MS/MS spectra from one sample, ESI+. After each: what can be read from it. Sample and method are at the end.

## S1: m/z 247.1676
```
* 87.044 -> 19
* 101.060 -> 10
* 124.087 -> 100 (C6H10N3+ loss of C6H9N3)
* 125.091 -> 7
* 172.097 -> 6
* 186.113 -> 6
```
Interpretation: Ion formula probably C12H19N6+. This spectrum alone may not be enough to confirm it. Confidence 0.75. RT 243 s.

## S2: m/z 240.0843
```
* 73.029 -> 4 (C3H5O2+ loss of C6H10NNaO3)
* 86.060 -> 4 (C4H8NO+ loss of C5H7NaO4)
* 87.044 -> 67 (C4H7O2+ loss of C5H8NNaO3)
* 105.034 -> 5 (C7H5O+ loss of C2H10NNaO4)
* 158.081 -> 30 (C7H12NO3+ loss of C2H3NaO2)
* 163.075 -> 5
* 172.097 -> 100 (C8H14NO3+ loss of CHNaO2)
* 173.100 -> 8
* 180.063 -> 3
* 240.084 -> 16 (precursor)
```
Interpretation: Likely formula C9H15NO5 ([M+Na]+, ion C9H15NNaO5+). Another ion of the same compound would help confirm this. Confidence 0.77. RT 240 s.

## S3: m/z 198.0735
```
* 62.982 -> 28
* 69.070 -> 22 (C5H9+ loss of C2H4NNaO4)
* 74.097 -> 100 (C4H12N+ loss of C3HNaO4)
* 85.029 -> 18 (C4H5O2+ loss of C3H8NNaO2)
* 93.070 -> 22 (C7H9+ loss of H4NNaO4)
* 95.049 -> 22 (C6H7O+ loss of CH6NNaO3)
* 95.085 -> 24 (C7H11+ loss of H2NNaO4)
* 100.076 -> 30 (C5H10NO+ loss of C2H3NaO3)
* 116.071 -> 20 (C5H10NO2+ loss of C2H3NaO2)
* 123.081 -> 26
* 140.047 -> 22 (C7H8O3+•)
* 140.071 -> 26 (C7H10NO2+ loss of H3NaO2)
* 151.039 -> 41
* 198.075 -> 40 (precursor)
```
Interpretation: Ion formula probably C7H13NNaO4+. Confidence 0.65. RT 242 s.

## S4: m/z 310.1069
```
* 71.049 -> 8 (C4H7O+)
* 71.086 -> 7
* 81.070 -> 10 (C6H9+)
* 83.049 -> 22 (C5H7O+)
* 95.086 -> 7
* 108.044 -> 7 (C6H6NO+)
* 125.096 -> 7
* 127.075 -> 6
* 156.011 -> 19
* 156.077 -> 23
* 193.122 -> 6
* 238.085 -> 28 (C15H12NO2+ loss of C3H4O2)
* 282.076 -> 35 (C16H12NO4+ loss of C2H4)
* 310.106 -> 100 (precursor)
```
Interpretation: Ion formula probably C18H16NO4+. Confidence 0.57. RT 242 s.
Structure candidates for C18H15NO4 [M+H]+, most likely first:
  ethyl 4-(1,3-dioxo-4H-isoquinolin-2-yl)benzoate, CCOC(=O)c1ccc(N2C(=O)Cc3ccccc3C2=O)cc1, p=0.07
  ethyl 4-[(2-oxochromen-4-yl)amino]benzoate, CCOC(=O)c1ccc(Nc2cc(=O)oc3ccccc23)cc1, p=0.03
  not listed, p=0.90

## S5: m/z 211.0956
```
* 80.948 -> 6
* 81.070 -> 6 (C6H9+ loss of C5H6O4)
* 85.029 -> 3
* 95.049 -> 3
* 95.085 -> 8 (C7H11+ loss of C4H4O4)
* 98.984 -> 13
* 99.044 -> 9 (C5H7O2+ loss of C6H8O2)
* 105.033 -> 64 (C7H5O+ loss of C4H10O3)
* 109.101 -> 5 (C8H13+ loss of C3H2O4)
* 130.086 -> 10
* 149.060 -> 100 (C9H9O2+ loss of C2H6O2)
* 150.063 -> 12
* 168.077 -> 3
```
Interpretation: [M+H]+ of C11H14O4; a weak lead is 2-(2-Hydroxyethoxy)ethyl benzoate, O=C(OCCOCCO)c1ccccc1 or something close to it. Class: Benzene and substituted derivatives. Confidence 0.52. RT 241 s.
Structure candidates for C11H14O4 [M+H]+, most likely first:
  2-(2-Hydroxyethoxy)ethyl benzoate, O=C(OCCOCCO)c1ccccc1, p=0.42
  not listed, p=0.58

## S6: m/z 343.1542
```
* 80.948 -> 5
* 105.034 -> 63 (C7H5O+)
* 106.037 -> 5
* 163.075 -> 100 (C10H11O2+ loss of C10H12O3)
* 164.079 -> 12
```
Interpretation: Tentatively Di(propylene glycol) dibenzoate, CC(COCC(C)OC(=O)c1ccccc1)OC(=O)c1ccccc1 (C20H22O5, [M+H]+). Class: Benzene and substituted derivatives. Confidence 0.61. RT 241 s.
Structure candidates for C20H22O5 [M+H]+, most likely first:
  Di(propylene glycol) dibenzoate, CC(COCC(C)OC(=O)c1ccccc1)OC(=O)c1ccccc1, p=0.61
  2-(2-benzoyloxypropoxy)propyl benzoate, CC(COC(=O)c1ccccc1)OCC(C)OC(=O)c1ccccc1, p=0.11
  3-(3-benzoyloxypropoxy)propyl benzoate, O=C(OCCCOCCCOC(=O)c1ccccc1)c1ccccc1, p=0.10
  2-(1-benzoyloxypropan-2-yloxy)propyl benzoate, CC(COC(=O)c1ccccc1)OC(C)COC(=O)c1ccccc1, p=0.09
  not listed, p=0.09

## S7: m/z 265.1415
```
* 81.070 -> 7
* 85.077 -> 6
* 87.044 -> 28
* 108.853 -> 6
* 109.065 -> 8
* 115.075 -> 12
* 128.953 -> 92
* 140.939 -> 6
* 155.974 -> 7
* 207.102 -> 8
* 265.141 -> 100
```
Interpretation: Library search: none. No confident formula. Small ions: 87.044 C4H7O2+, 81.070 C6H9+. RT 245 s.

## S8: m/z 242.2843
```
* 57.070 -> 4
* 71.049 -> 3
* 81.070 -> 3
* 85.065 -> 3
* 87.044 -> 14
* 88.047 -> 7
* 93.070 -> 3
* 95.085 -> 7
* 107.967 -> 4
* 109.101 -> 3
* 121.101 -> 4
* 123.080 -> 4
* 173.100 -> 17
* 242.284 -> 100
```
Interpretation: Ion formula probably C16H36N+. RT 241 s.

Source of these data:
Species: Homo sapiens
Acquired on: Q Exactive
Run type: standard
Extract: ethanol-water (9:1)
Method: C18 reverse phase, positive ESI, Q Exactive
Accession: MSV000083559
